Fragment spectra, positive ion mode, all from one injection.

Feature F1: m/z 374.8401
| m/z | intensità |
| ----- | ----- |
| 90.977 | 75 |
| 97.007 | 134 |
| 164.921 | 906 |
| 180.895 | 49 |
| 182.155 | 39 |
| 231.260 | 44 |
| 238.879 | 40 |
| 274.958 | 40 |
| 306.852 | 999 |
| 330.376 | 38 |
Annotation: Likely inorganic or metal-containing ion. Retention time: 33.9 min. Energy setting: 27.5.

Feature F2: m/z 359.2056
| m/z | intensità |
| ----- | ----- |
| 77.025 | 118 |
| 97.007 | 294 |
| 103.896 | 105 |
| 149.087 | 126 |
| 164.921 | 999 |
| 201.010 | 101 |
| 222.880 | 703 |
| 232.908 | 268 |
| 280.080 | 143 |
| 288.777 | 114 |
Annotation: Tentative composition C21H28NO4+. What was isolated is the M+1 isotope of that ion. Retention time: 33.6 min. Energy setting: 27.5.

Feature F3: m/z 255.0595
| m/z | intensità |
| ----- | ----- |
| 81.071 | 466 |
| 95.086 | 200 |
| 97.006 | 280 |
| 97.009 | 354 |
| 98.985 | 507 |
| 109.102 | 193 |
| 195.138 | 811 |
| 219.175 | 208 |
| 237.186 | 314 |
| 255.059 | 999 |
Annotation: Unassigned. Retention time: 33.8 min. Energy setting: 27.5.

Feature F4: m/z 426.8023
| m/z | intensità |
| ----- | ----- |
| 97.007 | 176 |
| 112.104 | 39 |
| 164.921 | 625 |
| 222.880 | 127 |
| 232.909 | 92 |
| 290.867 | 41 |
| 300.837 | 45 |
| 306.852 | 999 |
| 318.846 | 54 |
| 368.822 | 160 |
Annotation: Likely inorganic or metal-containing ion. Retention time: 33.9 min. Energy setting: 27.5.

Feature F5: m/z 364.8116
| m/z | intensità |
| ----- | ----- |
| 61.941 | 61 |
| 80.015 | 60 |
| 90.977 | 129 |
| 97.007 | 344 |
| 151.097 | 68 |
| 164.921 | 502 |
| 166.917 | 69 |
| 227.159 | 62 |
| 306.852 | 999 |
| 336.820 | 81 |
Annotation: Likely inorganic or metal-containing ion. Retention time: 33.2 min. Energy setting: 27.5.

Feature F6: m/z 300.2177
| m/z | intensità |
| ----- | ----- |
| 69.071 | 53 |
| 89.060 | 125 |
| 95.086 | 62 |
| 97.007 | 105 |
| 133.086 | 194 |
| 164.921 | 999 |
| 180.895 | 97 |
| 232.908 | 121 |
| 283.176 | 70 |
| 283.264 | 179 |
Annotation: Low-mass fragments fit 133.086 C6H13O3+, 95.086 C7H11+, 89.060 C4H9O2+. Commonly read as 133.086 (polyethylene glycol unit), though other structures fit. The spectrum may be mixed. Retention time: 33.5 min. Energy setting: 27.5.

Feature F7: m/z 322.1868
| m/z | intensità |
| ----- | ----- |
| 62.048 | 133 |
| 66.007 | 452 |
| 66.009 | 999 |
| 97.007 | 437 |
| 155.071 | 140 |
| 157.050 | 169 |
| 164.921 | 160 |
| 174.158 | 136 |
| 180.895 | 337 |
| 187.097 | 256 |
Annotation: Unassigned. Retention time: 34.1 min. Energy setting: 27.5.

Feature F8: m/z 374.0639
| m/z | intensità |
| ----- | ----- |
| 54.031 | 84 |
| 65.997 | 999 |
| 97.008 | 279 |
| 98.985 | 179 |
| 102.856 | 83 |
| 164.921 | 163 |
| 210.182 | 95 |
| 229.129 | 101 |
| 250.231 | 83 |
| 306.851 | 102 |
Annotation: Likely inorganic or metal-containing ion. A better scan would help confirm this. Retention time: 33.1 min. Energy setting: 27.5.

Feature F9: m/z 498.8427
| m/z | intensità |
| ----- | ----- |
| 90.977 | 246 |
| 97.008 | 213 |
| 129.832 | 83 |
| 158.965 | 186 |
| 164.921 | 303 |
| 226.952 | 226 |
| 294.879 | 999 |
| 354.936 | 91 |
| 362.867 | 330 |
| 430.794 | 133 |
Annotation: Likely inorganic or metal-containing ion. Retention time: 34.0 min. Energy setting: 27.5.

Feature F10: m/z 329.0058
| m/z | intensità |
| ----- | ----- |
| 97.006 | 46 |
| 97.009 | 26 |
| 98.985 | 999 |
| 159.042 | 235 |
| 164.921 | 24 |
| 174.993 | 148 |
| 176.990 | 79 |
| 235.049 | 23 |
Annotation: Tentative composition C9H19Cl3O4P+. What was isolated is the M+2 isotope of that ion. Retention time: 33.9 min. Energy setting: 27.5.

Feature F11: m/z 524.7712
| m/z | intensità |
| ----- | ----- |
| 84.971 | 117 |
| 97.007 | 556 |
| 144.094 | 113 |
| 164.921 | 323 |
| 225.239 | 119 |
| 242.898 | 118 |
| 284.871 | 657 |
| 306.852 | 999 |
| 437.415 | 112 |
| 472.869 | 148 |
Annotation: Likely inorganic or metal-containing ion. Retention time: 33.3 min. Energy setting: 27.5.

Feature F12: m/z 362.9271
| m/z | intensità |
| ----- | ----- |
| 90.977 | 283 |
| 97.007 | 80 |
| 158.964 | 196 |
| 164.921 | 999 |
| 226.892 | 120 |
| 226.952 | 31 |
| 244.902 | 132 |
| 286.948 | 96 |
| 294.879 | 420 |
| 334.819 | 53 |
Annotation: Likely inorganic or metal-containing ion. The spectrum may be mixed. Retention time: 33.6 min. Energy setting: 27.5.

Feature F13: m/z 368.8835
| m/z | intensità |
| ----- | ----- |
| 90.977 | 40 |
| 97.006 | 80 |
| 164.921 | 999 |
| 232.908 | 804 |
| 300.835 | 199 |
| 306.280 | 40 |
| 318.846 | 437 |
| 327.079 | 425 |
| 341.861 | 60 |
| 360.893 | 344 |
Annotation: Likely inorganic or metal-containing ion. The spectrum may be mixed. Retention time: 34.1 min. Energy setting: 27.5.

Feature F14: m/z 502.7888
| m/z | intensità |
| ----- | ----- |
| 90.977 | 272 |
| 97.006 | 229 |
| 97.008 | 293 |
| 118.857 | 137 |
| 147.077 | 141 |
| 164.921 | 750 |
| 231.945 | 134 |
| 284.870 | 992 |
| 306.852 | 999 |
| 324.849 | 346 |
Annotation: Likely inorganic or metal-containing ion. Retention time: 33.5 min. Energy setting: 27.5.

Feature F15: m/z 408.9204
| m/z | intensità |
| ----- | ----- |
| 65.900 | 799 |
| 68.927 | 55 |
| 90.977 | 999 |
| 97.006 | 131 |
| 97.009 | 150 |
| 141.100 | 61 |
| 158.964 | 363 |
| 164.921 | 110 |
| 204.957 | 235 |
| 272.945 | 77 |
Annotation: Likely inorganic or metal-containing ion. Retention time: 33.1 min. Energy setting: 27.5.

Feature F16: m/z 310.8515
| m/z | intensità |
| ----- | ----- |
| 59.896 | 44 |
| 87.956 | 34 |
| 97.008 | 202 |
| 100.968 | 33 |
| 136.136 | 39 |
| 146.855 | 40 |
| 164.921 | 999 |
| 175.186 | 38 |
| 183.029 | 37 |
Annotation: Likely inorganic or metal-containing ion. Retention time: 34.0 min. Energy setting: 27.5.

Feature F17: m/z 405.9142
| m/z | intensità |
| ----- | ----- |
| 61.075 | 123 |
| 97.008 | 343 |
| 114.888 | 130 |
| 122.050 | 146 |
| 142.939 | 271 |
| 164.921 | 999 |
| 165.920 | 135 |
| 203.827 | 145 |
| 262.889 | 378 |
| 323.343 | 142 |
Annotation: Likely inorganic or metal-containing ion. The spectrum may be mixed. Retention time: 33.6 min. Energy setting: 27.5.

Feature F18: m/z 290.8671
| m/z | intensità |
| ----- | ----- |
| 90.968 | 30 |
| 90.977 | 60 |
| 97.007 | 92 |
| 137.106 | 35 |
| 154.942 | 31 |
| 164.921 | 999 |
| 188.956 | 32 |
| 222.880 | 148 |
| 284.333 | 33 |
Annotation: Likely inorganic or metal-containing ion. Retention time: 34.1 min. Energy setting: 27.5.

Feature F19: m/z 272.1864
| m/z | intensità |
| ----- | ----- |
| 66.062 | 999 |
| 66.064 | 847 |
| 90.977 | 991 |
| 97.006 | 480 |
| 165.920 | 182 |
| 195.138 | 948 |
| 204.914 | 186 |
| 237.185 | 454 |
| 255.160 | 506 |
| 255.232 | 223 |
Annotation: Tentative composition C14H26NO4+. This spectrum alone may not be enough to confirm it. Much of the strong signal is not assigned to this ion. The spectrum may be mixed. Retention time: 33.2 min. Energy setting: 27.5.

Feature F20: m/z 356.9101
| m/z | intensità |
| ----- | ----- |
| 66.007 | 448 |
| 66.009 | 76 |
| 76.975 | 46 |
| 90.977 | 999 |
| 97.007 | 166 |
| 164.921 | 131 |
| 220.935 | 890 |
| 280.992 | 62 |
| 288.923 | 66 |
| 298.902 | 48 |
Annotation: Likely inorganic or metal-containing ion. Retention time: 34.1 min. Energy setting: 27.5.

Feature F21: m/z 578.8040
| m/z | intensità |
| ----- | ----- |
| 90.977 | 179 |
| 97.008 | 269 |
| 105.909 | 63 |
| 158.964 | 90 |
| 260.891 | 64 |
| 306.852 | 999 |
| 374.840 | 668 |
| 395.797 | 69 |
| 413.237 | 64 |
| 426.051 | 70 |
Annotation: Likely inorganic or metal-containing ion. Retention time: 33.1 min. Energy setting: 27.5.

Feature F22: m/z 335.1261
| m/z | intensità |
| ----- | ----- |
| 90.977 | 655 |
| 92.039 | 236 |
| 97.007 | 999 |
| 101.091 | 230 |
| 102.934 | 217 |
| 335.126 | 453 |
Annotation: Composition C19H20NaO4+; not identified further. This ion alone may not settle the call. Much of the strong signal is not assigned to this ion. Retention time: 34.0 min. Energy setting: 27.5.

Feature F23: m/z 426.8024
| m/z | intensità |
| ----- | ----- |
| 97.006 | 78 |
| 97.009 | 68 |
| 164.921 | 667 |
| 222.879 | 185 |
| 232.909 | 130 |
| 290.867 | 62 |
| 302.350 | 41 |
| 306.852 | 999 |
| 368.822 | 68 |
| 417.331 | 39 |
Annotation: Likely inorganic or metal-containing ion. Retention time: 33.1 min. Energy setting: 27.5.

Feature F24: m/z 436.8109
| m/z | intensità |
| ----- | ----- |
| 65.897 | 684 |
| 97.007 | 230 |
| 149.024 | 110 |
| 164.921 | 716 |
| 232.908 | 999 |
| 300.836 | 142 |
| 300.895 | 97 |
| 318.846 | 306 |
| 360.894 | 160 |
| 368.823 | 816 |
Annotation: Likely inorganic or metal-containing ion. The spectrum may be mixed. Retention time: 33.8 min. Energy setting: 27.5.

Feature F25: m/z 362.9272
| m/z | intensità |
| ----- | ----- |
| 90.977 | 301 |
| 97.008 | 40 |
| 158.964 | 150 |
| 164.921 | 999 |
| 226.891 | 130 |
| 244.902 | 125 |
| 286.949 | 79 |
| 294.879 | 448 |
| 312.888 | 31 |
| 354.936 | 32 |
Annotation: Likely inorganic or metal-containing ion. The spectrum may be mixed. Retention time: 33.9 min. Energy setting: 27.5.

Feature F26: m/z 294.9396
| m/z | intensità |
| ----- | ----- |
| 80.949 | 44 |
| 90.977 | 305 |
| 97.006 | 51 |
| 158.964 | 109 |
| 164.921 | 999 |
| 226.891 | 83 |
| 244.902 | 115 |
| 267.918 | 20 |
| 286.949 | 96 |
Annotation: Likely inorganic or metal-containing ion. A better scan would help confirm this. The spectrum may be mixed. Retention time: 34.0 min. Energy setting: 27.5.

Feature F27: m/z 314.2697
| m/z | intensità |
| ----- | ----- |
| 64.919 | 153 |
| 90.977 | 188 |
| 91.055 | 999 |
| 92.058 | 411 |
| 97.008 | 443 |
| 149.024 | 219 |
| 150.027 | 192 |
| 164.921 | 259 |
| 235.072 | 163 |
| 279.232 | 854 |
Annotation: A weak lead: FA 18:2;O, C18H32O3, [M+NH4]+. Much of the strong signal is not assigned to this ion. The spectrum may be mixed. Retention time: 33.4 min. Energy setting: 27.5.

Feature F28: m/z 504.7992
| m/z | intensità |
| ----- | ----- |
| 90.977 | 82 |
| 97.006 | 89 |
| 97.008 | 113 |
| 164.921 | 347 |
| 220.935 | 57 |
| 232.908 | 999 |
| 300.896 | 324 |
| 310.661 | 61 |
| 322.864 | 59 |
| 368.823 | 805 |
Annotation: Likely inorganic or metal-containing ion. The spectrum may be mixed. Retention time: 33.3 min. Energy setting: 27.5.

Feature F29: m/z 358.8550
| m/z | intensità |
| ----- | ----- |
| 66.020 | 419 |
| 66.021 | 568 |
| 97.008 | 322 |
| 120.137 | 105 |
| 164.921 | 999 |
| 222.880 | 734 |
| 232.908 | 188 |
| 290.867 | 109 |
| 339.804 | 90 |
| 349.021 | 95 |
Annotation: Likely inorganic or metal-containing ion. The spectrum may be mixed. Retention time: 33.2 min. Energy setting: 27.5.

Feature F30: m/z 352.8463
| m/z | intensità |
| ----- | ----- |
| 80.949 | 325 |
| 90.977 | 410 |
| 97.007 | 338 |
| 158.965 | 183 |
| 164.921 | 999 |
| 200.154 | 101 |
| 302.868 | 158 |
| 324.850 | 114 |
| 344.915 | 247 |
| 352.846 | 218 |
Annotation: Likely inorganic or metal-containing ion. The spectrum may be mixed. Retention time: 33.2 min. Energy setting: 27.5.

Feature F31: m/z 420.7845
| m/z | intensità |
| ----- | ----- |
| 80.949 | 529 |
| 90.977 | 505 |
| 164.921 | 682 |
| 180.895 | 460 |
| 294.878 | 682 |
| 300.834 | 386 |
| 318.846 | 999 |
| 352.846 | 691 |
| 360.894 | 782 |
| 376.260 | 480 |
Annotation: Likely inorganic or metal-containing ion. The spectrum may be mixed. Retention time: 33.9 min. Energy setting: 27.5.

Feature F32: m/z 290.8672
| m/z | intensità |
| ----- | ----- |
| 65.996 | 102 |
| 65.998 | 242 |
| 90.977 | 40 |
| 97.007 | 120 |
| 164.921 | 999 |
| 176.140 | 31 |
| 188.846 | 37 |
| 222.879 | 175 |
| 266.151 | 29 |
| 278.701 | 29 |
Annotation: Likely inorganic or metal-containing ion. Retention time: 33.1 min. Energy setting: 27.5.

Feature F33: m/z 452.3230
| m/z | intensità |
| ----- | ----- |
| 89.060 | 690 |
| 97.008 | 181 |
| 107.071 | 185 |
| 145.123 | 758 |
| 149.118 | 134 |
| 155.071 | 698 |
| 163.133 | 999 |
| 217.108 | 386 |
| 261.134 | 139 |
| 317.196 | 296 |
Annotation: [M+NH4]+ of C22H42O8; best candidate, uncertain: Bis[2-(2-butoxyethoxy)ethyl] hexandioate, CCCCOCCOCCOC(=O)CCCCC(=O)OCCOCCOCCCC. Retention time: 34.0 min. Energy setting: 27.5.
Candidates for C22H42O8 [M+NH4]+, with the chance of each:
Bis[2-(2-butoxyethoxy)ethyl] hexandioate, CCCCOCCOCCOC(=O)CCCCC(=O)OCCOCCOCCCC, p=0.69
something else, p=0.31
Peaks:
89.060 C4H9O2+
107.071 C4H11O3+
145.123 C8H17O2+
149.118 C7H17O3+
155.071 C8H11O3+
163.133 C8H19O3+
217.108 C10H17O5+

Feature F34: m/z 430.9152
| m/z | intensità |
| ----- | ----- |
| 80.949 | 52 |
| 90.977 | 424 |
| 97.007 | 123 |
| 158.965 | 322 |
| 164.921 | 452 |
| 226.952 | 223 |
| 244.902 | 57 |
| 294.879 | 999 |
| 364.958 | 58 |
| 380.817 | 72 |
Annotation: Likely inorganic or metal-containing ion. The spectrum may be mixed. Retention time: 33.6 min. Energy setting: 27.5.

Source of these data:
Sample origin: Homo sapiens
Mass spectrometer: Thermo Q Exactive Orbitrap
Study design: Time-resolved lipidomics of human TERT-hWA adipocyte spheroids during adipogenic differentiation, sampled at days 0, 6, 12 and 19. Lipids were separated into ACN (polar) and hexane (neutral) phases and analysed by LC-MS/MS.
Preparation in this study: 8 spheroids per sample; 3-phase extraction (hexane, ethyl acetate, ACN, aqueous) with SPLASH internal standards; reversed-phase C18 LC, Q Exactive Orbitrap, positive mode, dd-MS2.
Sample metadata: treatment: adipogenic differentiation cocktail; material: Adipocyte spheroids; method: ACN phase; reversed phase C18; positive mode; extract: ACN phase; time: day 12; strain: TERT-hWA
Title: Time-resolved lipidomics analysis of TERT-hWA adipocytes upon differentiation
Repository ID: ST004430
